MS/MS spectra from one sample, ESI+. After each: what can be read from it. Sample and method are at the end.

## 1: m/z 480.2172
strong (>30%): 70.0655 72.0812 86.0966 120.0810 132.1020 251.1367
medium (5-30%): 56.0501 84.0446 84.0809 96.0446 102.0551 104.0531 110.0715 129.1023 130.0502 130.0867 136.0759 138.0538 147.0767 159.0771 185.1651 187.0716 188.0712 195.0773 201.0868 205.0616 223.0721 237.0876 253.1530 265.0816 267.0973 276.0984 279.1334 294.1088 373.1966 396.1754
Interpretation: Small ions: 147.0767 C5H11N2O3+, 136.0759 C8H10NO+, 130.0867 C6H12NO2+, 130.0502 C5H8NO3+, 102.0551 C4H8NO2+, 96.0446 C5H6NO+, 86.0966 C5H12N+, 84.0809 C5H10N+, 84.0446 C4H6NO+, 72.0812 C4H10N+, 70.0655 C4H8N+, 56.0501 C3H6N+. Ranked ion formulas (unconfirmed): C23H34N3O6S+ 0.09. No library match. RT = 1.0 min

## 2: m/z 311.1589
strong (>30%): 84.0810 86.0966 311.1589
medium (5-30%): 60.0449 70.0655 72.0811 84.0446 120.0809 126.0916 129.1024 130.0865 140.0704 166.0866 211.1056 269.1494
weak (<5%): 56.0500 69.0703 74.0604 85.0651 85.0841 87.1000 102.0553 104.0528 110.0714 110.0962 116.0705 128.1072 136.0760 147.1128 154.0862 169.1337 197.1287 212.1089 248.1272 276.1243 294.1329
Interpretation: Ion formula probably C15H23N2O5+. Estimated probability 0.72. RT = 1.0 min.
Assigned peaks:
  56.0500 C3H6N+
  60.0449 C2H6NO+
  69.0703 C5H9+
  70.0655 C4H8N+
  72.0811 C4H10N+
  74.0604 C3H8NO+
  84.0446 C4H6NO+
  84.0810 C5H10N+
  85.0651 C5H9O+
  86.0966 C5H12N+
  102.0553 C4H8NO2+
  110.0962 C7H12N+
  116.0705 C5H10NO2+
  126.0916 C7H12NO+
  128.1072 C7H14NO+
  130.0865 C6H12NO2+
  136.0760 C8H10NO+
  140.0704 C7H10NO2+
  147.1128 C6H15N2O2+
  154.0862 C8H12NO2+
  166.0866 C9H12NO2+
  169.1337 C9H17N2O+
  197.1287 C10H17N2O2+
  248.1272 C14H18NO3+ (loss of CH5NO2)
  269.1494 C13H21N2O4+ (loss of C2H2O)
  276.1243 C15H18NO4+ (loss of H2O + NH3)
  294.1329 C15H20NO5+ (loss of NH3)
  311.1589 precursor

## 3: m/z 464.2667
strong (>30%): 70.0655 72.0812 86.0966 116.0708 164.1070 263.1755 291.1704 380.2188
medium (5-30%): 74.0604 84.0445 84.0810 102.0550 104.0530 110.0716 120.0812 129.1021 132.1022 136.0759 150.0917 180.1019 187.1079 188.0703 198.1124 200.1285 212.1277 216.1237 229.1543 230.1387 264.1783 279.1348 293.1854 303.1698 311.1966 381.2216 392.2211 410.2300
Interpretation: Small ions: 150.0917 C9H12NO+, 136.0759 C8H10NO+, 132.1022 C6H14NO2+, 116.0708 C5H10NO2+, 102.0550 C4H8NO2+, 86.0966 C5H12N+, 84.0810 C5H10N+, 84.0445 C4H6NO+, 74.0604 C3H8NO+, 72.0812 C4H10N+, 70.0655 C4H8N+. No formula scored well. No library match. RT = 1.0 min

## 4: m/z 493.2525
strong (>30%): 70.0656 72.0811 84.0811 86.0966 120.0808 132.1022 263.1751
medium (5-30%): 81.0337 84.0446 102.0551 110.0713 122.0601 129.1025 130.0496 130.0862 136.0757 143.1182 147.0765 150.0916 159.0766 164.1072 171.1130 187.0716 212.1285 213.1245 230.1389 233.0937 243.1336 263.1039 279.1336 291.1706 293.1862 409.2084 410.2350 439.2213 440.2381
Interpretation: Mass differences fit 3 H2O to 439.2213. Small ions: 164.1072 C10H14NO+, 159.0766 C6H11N2O3+, 150.0916 C9H12NO+, 147.0765 C5H11N2O3+, 143.1182 C7H15N2O+, 132.1022 C6H14NO2+, 130.0496 C5H8NO3+, 110.0713 C5H8N3+, 102.0551 C4H8NO2+, 86.0966 C5H12N+, 84.0811 C5H10N+, 84.0446 C4H6NO+, 81.0337 C5H5O+, 72.0811 C4H10N+, 70.0656 C4H8N+. No formula scored well. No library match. RT = 1.0 min

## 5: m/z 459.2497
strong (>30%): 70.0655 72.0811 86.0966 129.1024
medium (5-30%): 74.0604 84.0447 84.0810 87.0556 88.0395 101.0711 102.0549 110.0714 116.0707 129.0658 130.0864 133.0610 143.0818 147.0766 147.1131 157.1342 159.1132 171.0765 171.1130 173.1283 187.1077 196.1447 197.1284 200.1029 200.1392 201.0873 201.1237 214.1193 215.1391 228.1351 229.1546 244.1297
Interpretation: Small ions: 171.0765 C7H11N2O3+, 159.1132 C7H15N2O2+, 157.1342 C8H17N2O+, 147.1131 C6H15N2O2+, 147.0766 C5H11N2O3+, 143.0818 C6H11N2O2+, 129.0658 C5H9N2O2+, 116.0707 C5H10NO2+, 102.0549 C4H8NO2+, 101.0711 C4H9N2O+, 88.0395 C3H6NO2+, 87.0556 C3H7N2O+, 86.0966 C5H12N+, 84.0810 C5H10N+, 84.0447 C4H6NO+, 74.0604 C3H8NO+, 72.0811 C4H10N+, 70.0655 C4H8N+. Ranked ion formulas (unconfirmed): C25H35N2O6+ 0.39. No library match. RT = 1.0 min

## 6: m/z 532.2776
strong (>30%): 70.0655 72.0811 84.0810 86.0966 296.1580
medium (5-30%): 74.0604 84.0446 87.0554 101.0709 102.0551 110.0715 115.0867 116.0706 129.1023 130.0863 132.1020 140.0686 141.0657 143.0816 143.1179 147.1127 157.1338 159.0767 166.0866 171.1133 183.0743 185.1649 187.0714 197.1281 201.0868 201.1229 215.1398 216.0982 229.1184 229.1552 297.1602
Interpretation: Small ions: 159.0767 C6H11N2O3+, 157.1338 C8H17N2O+, 147.1127 C6H15N2O2+, 143.0816 C6H11N2O2+, 141.0657 C6H9N2O2+, 116.0706 C5H10NO2+, 115.0867 C5H11N2O+, 102.0551 C4H8NO2+, 101.0709 C4H9N2O+, 87.0554 C3H7N2O+, 86.0966 C5H12N+, 84.0810 C5H10N+, 84.0446 C4H6NO+, 74.0604 C3H8NO+, 72.0811 C4H10N+, 70.0655 C4H8N+. No formula scored well. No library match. RT = 1.1 min

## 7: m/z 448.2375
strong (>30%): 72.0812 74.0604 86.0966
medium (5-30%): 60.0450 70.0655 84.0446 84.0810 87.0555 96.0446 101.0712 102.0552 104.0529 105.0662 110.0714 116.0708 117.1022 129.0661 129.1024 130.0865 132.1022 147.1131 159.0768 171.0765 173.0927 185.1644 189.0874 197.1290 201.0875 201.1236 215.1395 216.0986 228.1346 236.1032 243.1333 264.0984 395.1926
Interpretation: Small ions: 171.0765 C7H11N2O3+, 159.0768 C6H11N2O3+, 147.1131 C6H15N2O2+, 132.1022 C6H14NO2+, 130.0865 C6H12NO2+, 129.0661 C5H9N2O2+, 117.1022 C5H13N2O+, 116.0708 C5H10NO2+, 105.0662 C3H9N2O2+, 102.0552 C4H8NO2+, 101.0712 C4H9N2O+, 96.0446 C5H6NO+, 87.0555 C3H7N2O+, 86.0966 C5H12N+, 84.0810 C5H10N+, 84.0446 C4H6NO+, 74.0604 C3H8NO+, 72.0812 C4H10N+, 70.0655 C4H8N+, 60.0450 C2H6NO+. No formula scored well. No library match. RT = 1.1 min

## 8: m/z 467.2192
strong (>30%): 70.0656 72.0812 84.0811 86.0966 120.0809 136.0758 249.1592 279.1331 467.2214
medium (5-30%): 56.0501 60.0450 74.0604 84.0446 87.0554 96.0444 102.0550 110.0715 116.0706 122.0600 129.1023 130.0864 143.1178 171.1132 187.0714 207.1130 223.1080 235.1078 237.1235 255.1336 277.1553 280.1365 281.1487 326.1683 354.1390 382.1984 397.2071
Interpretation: Small ions: 130.0864 C6H12NO2+, 116.0706 C5H10NO2+, 102.0550 C4H8NO2+, 87.0554 C3H7N2O+, 86.0966 C5H12N+, 84.0811 C5H10N+, 84.0446 C4H6NO+, 74.0604 C3H8NO+, 72.0812 C4H10N+, 70.0656 C4H8N+, 60.0450 C2H6NO+, 56.0501 C3H6N+. No formula scored well. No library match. RT = 1.1 min

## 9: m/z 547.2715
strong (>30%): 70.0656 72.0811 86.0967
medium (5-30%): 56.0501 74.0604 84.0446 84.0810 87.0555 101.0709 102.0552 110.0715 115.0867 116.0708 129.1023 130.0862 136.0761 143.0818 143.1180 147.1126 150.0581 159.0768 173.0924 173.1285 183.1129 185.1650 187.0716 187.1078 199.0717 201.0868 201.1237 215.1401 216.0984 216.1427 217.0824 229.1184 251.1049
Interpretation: Ion formula probably C22H39N6O10+. Another ion of the same compound would help confirm this. Estimated probability 0.56. RT = 1.1 min.
Assigned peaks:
  56.0501 C3H6N+
  70.0656 C4H8N+
  72.0811 C4H10N+
  74.0604 C3H8NO+
  84.0446 C4H6NO+
  84.0810 C5H10N+
  86.0967 C5H12N+
  87.0555 C3H7N2O+
  101.0709 C4H9N2O+
  102.0552 C4H8NO2+
  110.0715 C5H8N3+
  115.0867 C5H11N2O+
  116.0708 C5H10NO2+
  130.0862 C6H12NO2+
  136.0761 C8H10NO+
  143.0818 C6H11N2O2+
  143.1180 C7H15N2O+
  147.1126 C6H15N2O2+
  159.0768 C6H11N2O3+
  173.0924 C7H13N2O3+
  173.1285 C8H17N2O2+
  183.1129 C9H15N2O2+
  185.1650 C10H21N2O+
  187.0716 C7H11N2O4+
  187.1078 C8H15N2O3+
  199.0717 C8H11N2O4+
  201.0868 C8H13N2O4+
  201.1237 C9H17N2O3+
  215.1401 C10H19N2O3+
  216.0984 C8H14N3O4+
  229.1184 C10H17N2O4+
  251.1049 C13H11N6+

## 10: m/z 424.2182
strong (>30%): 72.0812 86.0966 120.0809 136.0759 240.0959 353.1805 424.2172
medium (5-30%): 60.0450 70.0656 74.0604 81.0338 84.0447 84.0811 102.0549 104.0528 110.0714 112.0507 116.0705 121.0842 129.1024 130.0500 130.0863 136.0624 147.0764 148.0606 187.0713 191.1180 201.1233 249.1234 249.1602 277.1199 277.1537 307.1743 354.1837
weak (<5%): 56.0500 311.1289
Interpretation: Small ions: 147.0764 C5H11N2O3+, 136.0759 C8H10NO+, 130.0500 C5H8NO3+, 116.0705 C5H10NO2+, 110.0714 C5H8N3+, 102.0549 C4H8NO2+, 86.0966 C5H12N+, 84.0811 C5H10N+, 84.0447 C4H6NO+, 81.0338 C5H5O+, 74.0604 C3H8NO+, 72.0812 C4H10N+, 70.0656 C4H8N+, 60.0450 C2H6NO+, 56.0500 C3H6N+. No formula scored well. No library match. RT = 1.1 min

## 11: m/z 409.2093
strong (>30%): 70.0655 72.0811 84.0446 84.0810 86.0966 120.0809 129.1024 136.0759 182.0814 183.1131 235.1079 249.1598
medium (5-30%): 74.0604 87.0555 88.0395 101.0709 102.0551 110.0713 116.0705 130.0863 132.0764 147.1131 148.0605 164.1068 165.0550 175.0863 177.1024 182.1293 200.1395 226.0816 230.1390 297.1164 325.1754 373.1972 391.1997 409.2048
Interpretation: Tentatively Leu-Asn-Tyr, CC(C)CC(N)C(=O)NC(CC(N)=O)C(=O)NC(Cc1ccc(O)cc1)C(=O)O or a related isomer (C19H28N4O6, [M+H]+). Likely class: Polypeptides. Estimated probability 0.51. RT = 1.1 min.
Assigned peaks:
  70.0655 C4H8N+
  72.0811 C4H10N+
  74.0604 C3H8NO+
  84.0446 C4H6NO+
  84.0810 C5H10N+
  86.0966 C5H12N+
  87.0555 C3H7N2O+
  88.0395 C3H6NO2+
  101.0709 C4H9N2O+
  102.0551 C4H8NO2+
  110.0713 C5H8N3+
  116.0705 C5H10NO2+
  130.0863 C6H12NO2+
  132.0764 C4H10N3O2+
  136.0759 C8H10NO+
  147.1131 C6H15N2O2+
  148.0605 C5H10NO4+
  164.1068 C10H14NO+
  165.0550 C9H9O3+
  175.0863 C10H11N2O+
  177.1024 C10H13N2O+
  182.0814 C9H12NO3+
  182.1293 C9H16N3O+
  183.1131 C9H15N2O2+
  200.1395 C9H18N3O2+
  226.0816 C9H12N3O4+
  230.1390 C11H20NO4+
  235.1079 C12H15N2O3+
  249.1598 C14H21N2O2+
  325.1754 C16H25N2O5+ (loss of C3H4N2O)
  391.1997 C19H27N4O5+ (loss of H2O)
  409.2048 precursor

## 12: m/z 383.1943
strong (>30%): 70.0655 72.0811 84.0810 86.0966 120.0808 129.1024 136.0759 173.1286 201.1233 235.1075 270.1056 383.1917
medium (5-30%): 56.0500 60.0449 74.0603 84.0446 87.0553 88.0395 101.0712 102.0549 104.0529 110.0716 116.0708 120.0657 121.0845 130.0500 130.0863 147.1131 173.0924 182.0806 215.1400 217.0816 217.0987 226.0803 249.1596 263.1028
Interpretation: Small ions: 173.0924 C7H13N2O3+, 147.1131 C6H15N2O2+, 136.0759 C8H10NO+, 130.0500 C5H8NO3+, 116.0708 C5H10NO2+, 102.0549 C4H8NO2+, 101.0712 C4H9N2O+, 88.0395 C3H6NO2+, 87.0553 C3H7N2O+, 86.0966 C5H12N+, 84.0810 C5H10N+, 84.0446 C4H6NO+, 74.0603 C3H8NO+, 72.0811 C4H10N+, 70.0655 C4H8N+, 60.0449 C2H6NO+, 56.0500 C3H6N+. No formula scored well. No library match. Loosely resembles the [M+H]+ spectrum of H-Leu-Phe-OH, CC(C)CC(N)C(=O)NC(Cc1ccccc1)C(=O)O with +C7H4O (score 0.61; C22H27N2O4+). RT = 1.1 min

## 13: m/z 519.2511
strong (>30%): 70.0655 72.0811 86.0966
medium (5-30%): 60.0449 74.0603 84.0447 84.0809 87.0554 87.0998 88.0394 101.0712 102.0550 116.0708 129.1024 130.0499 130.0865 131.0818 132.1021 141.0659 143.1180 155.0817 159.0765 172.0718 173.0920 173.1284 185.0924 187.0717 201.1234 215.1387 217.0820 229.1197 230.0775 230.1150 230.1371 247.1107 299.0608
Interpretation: C21H36N5O10+; most likely C21H35N5O10 as [M+H]+. No structure assigned. What was isolated is the M+1 isotope of that ion. Estimated probability 0.74. RT = 1.1 min

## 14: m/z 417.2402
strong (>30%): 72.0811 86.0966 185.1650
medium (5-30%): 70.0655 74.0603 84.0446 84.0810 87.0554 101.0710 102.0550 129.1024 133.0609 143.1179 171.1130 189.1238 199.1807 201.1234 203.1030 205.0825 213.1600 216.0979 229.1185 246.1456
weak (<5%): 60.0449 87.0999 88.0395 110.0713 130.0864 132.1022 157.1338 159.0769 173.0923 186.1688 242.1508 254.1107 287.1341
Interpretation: Small ions: 102.0550 C4H8NO2+, 101.0710 C4H9N2O+, 87.0554 C3H7N2O+, 86.0966 C5H12N+, 84.0810 C5H10N+, 84.0446 C4H6NO+, 74.0603 C3H8NO+, 72.0811 C4H10N+, 70.0655 C4H8N+. Ranked ion formulas (unconfirmed): C23H33N2O5+ 0.10. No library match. RT = 1.1 min

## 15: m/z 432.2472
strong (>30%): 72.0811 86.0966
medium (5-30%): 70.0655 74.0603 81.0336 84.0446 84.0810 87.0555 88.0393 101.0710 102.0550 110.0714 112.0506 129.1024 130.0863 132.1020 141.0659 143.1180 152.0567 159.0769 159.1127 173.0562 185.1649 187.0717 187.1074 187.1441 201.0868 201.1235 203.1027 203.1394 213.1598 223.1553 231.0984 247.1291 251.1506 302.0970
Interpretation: Ion formula probably C18H34N5O7+. This scan alone may not settle the call. Estimated probability 0.78. RT = 1.1 min.
Assigned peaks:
  70.0655 C4H8N+
  72.0811 C4H10N+
  74.0603 C3H8NO+
  81.0336 C5H5O+
  84.0446 C4H6NO+
  84.0810 C5H10N+
  86.0966 C5H12N+
  87.0555 C3H7N2O+
  88.0393 C3H6NO2+
  101.0710 C4H9N2O+
  102.0550 C4H8NO2+
  110.0714 C5H8N3+
  112.0506 C4H6N3O+
  130.0863 C6H12NO2+
  132.1020 C6H14NO2+
  141.0659 C6H9N2O2+
  143.1180 C7H15N2O+
  152.0567 C5H6N5O+
  159.0769 C6H11N2O3+
  159.1127 C7H15N2O2+
  173.0562 C6H9N2O4+
  185.1649 C10H21N2O+
  187.0717 C7H11N2O4+
  187.1074 C8H15N2O3+
  187.1441 C9H19N2O2+
  201.0868 C8H13N2O4+
  201.1235 C9H17N2O3+
  203.1027 C8H15N2O4+
  203.1394 C9H19N2O3+
  213.1598 C11H21N2O2+
  231.0984 C9H15N2O5+
  247.1291 C10H19N2O5+
  302.0970 C11H16N3O7+

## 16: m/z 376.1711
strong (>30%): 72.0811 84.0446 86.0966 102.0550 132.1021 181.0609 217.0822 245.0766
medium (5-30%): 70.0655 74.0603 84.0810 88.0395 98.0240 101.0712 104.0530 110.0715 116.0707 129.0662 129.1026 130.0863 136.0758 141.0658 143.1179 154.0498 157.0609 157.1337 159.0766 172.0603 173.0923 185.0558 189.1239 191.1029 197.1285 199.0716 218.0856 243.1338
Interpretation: C15H26N3O8+; most likely C15H25N3O8 as [M+H]+. No structure assigned. Likely class: Polypeptides. Estimated probability 0.94. RT = 1.1 min.
Assigned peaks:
  70.0655 C4H8N+
  72.0811 C4H10N+
  74.0603 C3H8NO+
  84.0446 C4H6NO+
  84.0810 C5H10N+
  86.0966 C5H12N+
  88.0395 C3H6NO2+
  98.0240 C4H4NO2+
  101.0712 C4H9N2O+
  102.0550 C4H8NO2+
  110.0715 C5H8N3+
  116.0707 C5H10NO2+
  129.0662 C5H9N2O2+
  130.0863 C6H12NO2+
  132.1021 C6H14NO2+
  136.0758 C8H10NO+
  141.0658 C6H9N2O2+
  143.1179 C7H15N2O+
  154.0498 C7H8NO3+
  157.0609 C6H9N2O3+
  157.1337 C8H17N2O+
  159.0766 C6H11N2O3+
  172.0603 C7H10NO4+
  173.0923 C7H13N2O3+
  181.0609 C8H9N2O3+
  185.0558 C7H9N2O4+
  189.1239 C8H17N2O3+
  191.1029 C7H15N2O4+
  197.1285 C10H17N2O2+
  199.0716 C8H11N2O4+
  217.0822 C8H13N2O5+
  243.1338 C11H19N2O4+
  245.0766 C9H13N2O6+
Structure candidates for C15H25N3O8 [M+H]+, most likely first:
  Asp-Glu-Ile, CCC(C)C(NC(=O)C(CCC(=O)O)NC(=O)C(N)CC(=O)O)C(=O)O, p=12%
  Asp-Glu-Leu, CC(C)CC(NC(=O)C(CCC(=O)O)NC(=O)C(N)CC(=O)O)C(=O)O, p=10%
  Glu-Asp-Leu, CC(C)CC(NC(=O)C(CC(=O)O)NC(=O)C(N)CCC(=O)O)C(=O)O, p=3%
  none of these, p=75%

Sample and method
Organism or sample type: Mus musculus
Instrument: Q Exactive
Study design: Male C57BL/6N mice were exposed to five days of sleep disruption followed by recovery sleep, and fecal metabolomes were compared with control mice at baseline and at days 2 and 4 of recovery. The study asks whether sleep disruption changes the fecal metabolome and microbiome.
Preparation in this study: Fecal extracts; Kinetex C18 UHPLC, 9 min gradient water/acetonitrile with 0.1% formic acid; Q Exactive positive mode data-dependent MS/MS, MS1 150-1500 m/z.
Strain: C57BL/6N
Material: feces
Method: C18 UHPLC, Q Exactive, positive mode
Study: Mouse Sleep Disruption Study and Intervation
